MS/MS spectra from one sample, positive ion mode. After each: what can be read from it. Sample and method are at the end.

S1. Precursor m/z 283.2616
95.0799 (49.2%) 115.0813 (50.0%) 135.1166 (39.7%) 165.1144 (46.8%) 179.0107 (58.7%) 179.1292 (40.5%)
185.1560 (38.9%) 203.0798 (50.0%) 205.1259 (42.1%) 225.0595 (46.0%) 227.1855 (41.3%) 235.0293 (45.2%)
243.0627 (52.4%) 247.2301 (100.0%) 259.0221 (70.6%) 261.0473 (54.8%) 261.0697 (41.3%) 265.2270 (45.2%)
Tentative composition C18H35O2+. RT 142 s.

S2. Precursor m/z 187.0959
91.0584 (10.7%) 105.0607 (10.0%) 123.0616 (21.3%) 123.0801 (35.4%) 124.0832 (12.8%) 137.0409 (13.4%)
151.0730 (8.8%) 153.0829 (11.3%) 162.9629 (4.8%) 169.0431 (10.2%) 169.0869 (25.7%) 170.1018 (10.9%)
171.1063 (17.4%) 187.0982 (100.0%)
Tentative composition C9H15O4+. RT 145 s.

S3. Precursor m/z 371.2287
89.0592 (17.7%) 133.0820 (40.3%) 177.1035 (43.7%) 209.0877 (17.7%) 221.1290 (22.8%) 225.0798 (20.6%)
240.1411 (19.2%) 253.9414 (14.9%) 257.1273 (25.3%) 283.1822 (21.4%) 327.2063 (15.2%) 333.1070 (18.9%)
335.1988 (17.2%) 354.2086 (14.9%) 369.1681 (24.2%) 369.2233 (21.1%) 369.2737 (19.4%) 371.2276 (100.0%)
Tentative composition C16H35O9+. A better scan would help confirm this. Some main peaks are unassigned, so the spectrum may be mixed. RT 146 s.

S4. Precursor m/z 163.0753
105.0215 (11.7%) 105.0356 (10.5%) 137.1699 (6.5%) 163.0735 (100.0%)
Composition C10H11O2+; not identified further. A better scan would help confirm this. RT 147 s.

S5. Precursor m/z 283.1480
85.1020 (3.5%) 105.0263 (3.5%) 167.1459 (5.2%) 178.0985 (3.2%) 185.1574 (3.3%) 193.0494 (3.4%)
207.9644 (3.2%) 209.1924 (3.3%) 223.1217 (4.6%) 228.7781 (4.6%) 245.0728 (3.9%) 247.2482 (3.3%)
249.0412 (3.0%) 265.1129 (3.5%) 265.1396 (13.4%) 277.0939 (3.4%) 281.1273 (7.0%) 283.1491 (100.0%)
Losses from the precursor: H2O to 265.1396. Small ions: 85.1020 C6H13+. RT 148 s.

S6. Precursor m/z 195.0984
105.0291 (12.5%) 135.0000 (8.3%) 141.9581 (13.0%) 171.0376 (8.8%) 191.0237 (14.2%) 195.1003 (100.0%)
Tentative composition C9H16NaO3+. A better scan would help confirm this. RT 148 s.

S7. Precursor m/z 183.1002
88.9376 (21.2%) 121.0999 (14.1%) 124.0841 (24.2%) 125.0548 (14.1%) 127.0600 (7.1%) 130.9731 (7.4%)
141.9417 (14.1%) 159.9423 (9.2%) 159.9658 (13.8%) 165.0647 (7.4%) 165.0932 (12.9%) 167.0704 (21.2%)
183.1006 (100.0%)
Tentative composition C10H15O3+. A better scan would help confirm this. RT 150 s.

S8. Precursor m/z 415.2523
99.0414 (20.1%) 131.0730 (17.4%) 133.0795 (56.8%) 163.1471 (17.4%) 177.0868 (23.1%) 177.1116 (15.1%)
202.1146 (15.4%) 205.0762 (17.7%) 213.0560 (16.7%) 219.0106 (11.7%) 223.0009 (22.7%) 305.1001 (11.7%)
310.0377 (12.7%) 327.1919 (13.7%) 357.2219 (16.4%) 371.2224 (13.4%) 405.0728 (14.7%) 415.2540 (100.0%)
Tentative composition C18H39O10+. A better scan would help confirm this. Some main peaks are unassigned, so the spectrum may be mixed. RT 155 s.

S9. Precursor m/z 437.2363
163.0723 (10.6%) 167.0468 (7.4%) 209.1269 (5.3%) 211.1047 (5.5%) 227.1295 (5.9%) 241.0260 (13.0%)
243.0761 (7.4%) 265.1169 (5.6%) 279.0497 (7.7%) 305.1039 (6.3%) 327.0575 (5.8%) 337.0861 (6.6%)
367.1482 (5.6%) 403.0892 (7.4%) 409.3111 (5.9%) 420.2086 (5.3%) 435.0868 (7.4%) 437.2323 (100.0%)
Composition C18H38NaO10+; not identified further. Another ion of the same compound would help confirm this. RT 156 s.

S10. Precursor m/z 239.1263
99.0455 (17.4%) [C5H7O2+] 104.9921 (7.2%) 105.0283 (14.4%) 111.0482 (8.0%) 121.1010 (8.7%) [C9H13+] 149.1024 (11.6%)
163.0748 (100.0%) [C10H11O2+ (C3H8O2 lost)] 164.0779 (17.5%) 174.0895 (11.5%) 179.0631 (8.2%) 181.0889 (14.8%) 181.1268 (8.5%)
198.0159 (8.4%) 203.1180 (8.9%) 220.0626 (9.2%) 220.1299 (7.9%) 223.1369 (22.6%) 239.1252 (41.8%) [C13H19O4+ (precursor)]
Tentative composition C13H19O4+. A better scan would help confirm this. Estimated probability 0.80. RT 156 s.

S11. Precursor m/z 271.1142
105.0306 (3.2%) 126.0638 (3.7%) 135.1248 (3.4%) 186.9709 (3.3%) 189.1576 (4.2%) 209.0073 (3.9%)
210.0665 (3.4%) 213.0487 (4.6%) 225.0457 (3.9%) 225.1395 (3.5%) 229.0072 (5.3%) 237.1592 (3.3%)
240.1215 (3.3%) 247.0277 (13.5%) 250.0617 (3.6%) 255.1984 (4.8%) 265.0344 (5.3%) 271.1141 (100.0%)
Composition C11H20NaO6+; not identified further. Another ion of the same compound would help confirm this. RT 157 s.

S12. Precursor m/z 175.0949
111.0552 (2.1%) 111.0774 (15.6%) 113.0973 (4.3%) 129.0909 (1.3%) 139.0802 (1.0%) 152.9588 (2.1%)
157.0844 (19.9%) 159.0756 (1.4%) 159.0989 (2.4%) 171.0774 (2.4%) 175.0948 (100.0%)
Tentative composition C8H15O4+. RT 157 s.

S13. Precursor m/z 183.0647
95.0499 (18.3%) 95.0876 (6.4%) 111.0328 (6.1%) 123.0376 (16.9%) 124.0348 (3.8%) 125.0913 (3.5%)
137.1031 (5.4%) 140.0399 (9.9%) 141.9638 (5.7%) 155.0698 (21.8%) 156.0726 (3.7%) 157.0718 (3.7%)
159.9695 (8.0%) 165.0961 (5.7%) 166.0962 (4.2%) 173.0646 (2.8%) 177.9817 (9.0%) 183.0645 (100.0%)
Tentative composition C9H11O4+. RT 158 s.

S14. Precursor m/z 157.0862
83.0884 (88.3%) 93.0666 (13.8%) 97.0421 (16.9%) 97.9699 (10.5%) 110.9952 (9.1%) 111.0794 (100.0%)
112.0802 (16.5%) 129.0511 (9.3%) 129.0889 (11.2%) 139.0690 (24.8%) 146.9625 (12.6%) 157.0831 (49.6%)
Composition C8H13O3+; not identified further. A better scan would help confirm this. Some main peaks are unassigned, so the spectrum may be mixed. RT 158 s.

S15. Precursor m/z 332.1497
105.0360 (11.7%) 148.8474 (4.1%) 149.0161 (9.6%) 149.0591 (100.0%) [C9H9O2+] 149.1926 (4.0%) 150.0656 (10.8%)
163.0450 (6.4%) 165.0546 (6.5%) [C9H9O3+] 284.1035 (4.1%) 296.1597 (4.1%) 315.1217 (11.2%) [C18H19O5+ (NH3 lost)]
Likely formula C18H18O5 ([M+NH4]+, ion C18H22NO5+). Estimated probability 0.70. RT 159 s.
Possible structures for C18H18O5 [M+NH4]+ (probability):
- Diethylene glycol dibenzoate, O=C(OCCOCCOC(=O)c1ccccc1)c1ccccc1: 0.37
- something else: 0.63

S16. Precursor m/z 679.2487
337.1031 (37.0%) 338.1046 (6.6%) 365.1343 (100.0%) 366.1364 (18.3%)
Candidate ion formulas, none certain: C33H44O13P+ (score 0.18, explains 100%). RT 160 s.

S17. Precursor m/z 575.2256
227.0975 (5.0%) 233.0770 (12.3%) [C11H14NaO4+] 234.0857 (5.5%) 236.1280 (5.3%) 238.0759 (5.2%) 247.0597 (5.1%)
261.1100 (39.6%) 262.1096 (8.6%) 263.1239 (5.8%) [C13H20NaO4+] 321.0917 (5.2%) 337.0345 (5.2%) 337.0731 (20.2%) [C19H13O6+]
337.1048 (77.5%) 338.1063 (15.3%) 365.0803 (17.4%) 365.1338 (100.0%) [C20H22NaO5+] 366.1346 (32.6%) 367.1491 (9.6%) [C20H24NaO5+]
Likely formula C31H36O9 ([M+Na]+, ion C31H36NaO9+). A better scan would help confirm this. Estimated probability 0.71. RT 160 s.

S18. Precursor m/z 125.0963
97.1026 (29.6%) [C7H13+ (CO lost)] 106.0006 (6.7%) 107.0866 (19.7%) [C8H11+ (H2O lost)] 120.9865 (9.0%) 125.0963 (100.0%) [C8H13O+ (precursor)]
Likely formula C8H12O ([M+H]+, ion C8H13O+). Estimated probability 0.79. RT 163 s.
Possible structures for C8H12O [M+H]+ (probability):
- 3,4,4-Trimethyl-2-cyclopenten-1-one, CC1=CC(=O)CC1(C)C: 0.09
- 2,3,4-trimethylcyclopent-2-en-1-one, CC1=C(C)C(C)CC1=O: 0.04
- 2,3,5-trimethylcyclopent-2-en-1-one, CC1=C(C)C(=O)C(C)C1: 0.03
- something else: 0.84

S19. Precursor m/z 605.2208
98.0705 (3.2%) 105.0336 (3.5%) [C7H5O+] 249.1064 (3.3%) 261.1093 (5.5%) [C13H18NaO4+] 262.1097 (3.5%) 263.1254 (3.0%)
288.1534 (4.3%) 291.0690 (3.1%) 291.1104 (3.4%) [C12H19O8+] 295.1583 (6.0%) 337.1005 (5.4%) [C9H21O13+] 343.1026 (2.8%)
365.0681 (3.6%) 365.1353 (29.1%) [C20H22NaO5+] 366.1375 (9.4%) 392.9283 (3.1%) 445.2311 (3.0%) 605.2134 (100.0%)
[M+Na]+ of C28H38O13; a weak lead is Lyoniresinol 9'-glucoside, COc1cc(C2c3c(cc(OC)c(O)c3OC)CC(CO)C2COC2OC(CO)C(O)C(O)C2O)cc(OC)c1O or something close to it. A better scan would help confirm this. Estimated probability 0.52. RT 163 s.
Possible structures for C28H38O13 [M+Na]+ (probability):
- Lyoniresinol 9'-glucoside, COc1cc(C2c3c(cc(OC)c(O)c3OC)CC(CO)C2COC2OC(CO)C(O)C(O)C2O)cc(OC)c1O: 0.52
- something else: 0.48

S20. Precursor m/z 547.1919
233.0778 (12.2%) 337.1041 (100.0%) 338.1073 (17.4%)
Candidate ion formulas, none certain: C26H31N2O11+ (score 0.09, explains 91%). RT 163 s.

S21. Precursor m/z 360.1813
105.0232 (14.8%) 151.1606 (8.2%) 161.0577 (9.1%) 162.9289 (7.6%) 163.0475 (30.6%) 163.0769 (100.0%) [C10H11O2+]
163.1147 (8.3%) 164.0722 (33.7%) [C9H10NO2+] 223.1394 (8.6%) 233.0760 (7.7%) 265.1403 (7.4%) 267.1714 (7.4%)
300.9985 (8.9%) 327.2221 (10.0%) 339.2290 (9.4%) 343.1083 (11.2%) 343.1409 (8.2%) 351.0455 (8.9%)
Composition C20H26NO5+; not identified further. Likely class: Benzene and substituted derivatives. A better scan would help confirm this. Estimated probability 0.98. RT 164 s.

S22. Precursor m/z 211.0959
93.0648 (4.9%) 95.0855 (4.8%) [C7H11+] 104.9933 (4.0%) 105.0354 (33.2%) 106.0389 (11.5%) 141.0952 (4.3%)
148.9996 (5.2%) 149.0603 (100.0%) [C9H9O2+ (*CCOC(=O)c1ccccc1)] 150.0682 (4.6%) 153.0860 (11.0%) 163.0612 (4.1%) 164.0683 (4.2%)
175.1097 (7.3%) 193.0602 (4.7%) 193.1036 (4.5%) 195.1033 (4.8%) 211.0942 (24.2%) [C11H15O4+ (precursor)]
[M+H]+ of C11H14O4, probably 2-(2-Hydroxyethoxy)ethyl benzoate, O=C(OCCOCCO)c1ccccc1. Likely class: Benzene and substituted derivatives. A better scan would help confirm this. Estimated probability 0.77. RT 165 s.
Possible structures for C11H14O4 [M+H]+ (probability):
- 2-(2-Hydroxyethoxy)ethyl benzoate, O=C(OCCOCCO)c1ccccc1: 0.77
- something else: 0.23

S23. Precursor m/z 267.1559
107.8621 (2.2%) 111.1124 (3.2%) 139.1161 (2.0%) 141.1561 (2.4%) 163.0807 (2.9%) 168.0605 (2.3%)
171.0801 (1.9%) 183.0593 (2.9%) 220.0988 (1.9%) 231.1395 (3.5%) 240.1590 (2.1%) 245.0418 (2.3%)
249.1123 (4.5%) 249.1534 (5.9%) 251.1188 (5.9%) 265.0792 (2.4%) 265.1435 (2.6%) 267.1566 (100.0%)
Tentative composition C15H23O4+. A better scan would help confirm this. RT 165 s.

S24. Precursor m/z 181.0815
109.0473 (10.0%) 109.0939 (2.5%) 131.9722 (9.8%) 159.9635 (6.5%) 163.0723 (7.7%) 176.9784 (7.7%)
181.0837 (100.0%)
Tentative composition C8H14NaO3+. Another ion of the same compound would help confirm this. RT 166 s.

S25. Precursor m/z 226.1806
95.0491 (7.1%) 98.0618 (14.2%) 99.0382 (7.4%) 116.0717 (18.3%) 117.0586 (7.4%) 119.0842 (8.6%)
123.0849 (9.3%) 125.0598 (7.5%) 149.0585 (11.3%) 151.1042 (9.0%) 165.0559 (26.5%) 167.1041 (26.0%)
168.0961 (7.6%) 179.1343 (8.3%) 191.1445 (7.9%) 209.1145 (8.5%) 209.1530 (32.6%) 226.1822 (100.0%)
Tentative composition C13H24NO2+. RT 167 s.

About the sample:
Organism or sample type: Homo sapiens
Mass spectrometer: maXis
Preparation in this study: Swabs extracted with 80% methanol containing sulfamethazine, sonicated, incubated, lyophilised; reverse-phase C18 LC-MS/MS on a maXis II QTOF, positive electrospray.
Sample metadata: treatment: decomposition of donor body outdoors; method: reverse phase C18, positive ESI, maXis II; extract: 80% methanol; clinical group: deceased; material: skin swab
Data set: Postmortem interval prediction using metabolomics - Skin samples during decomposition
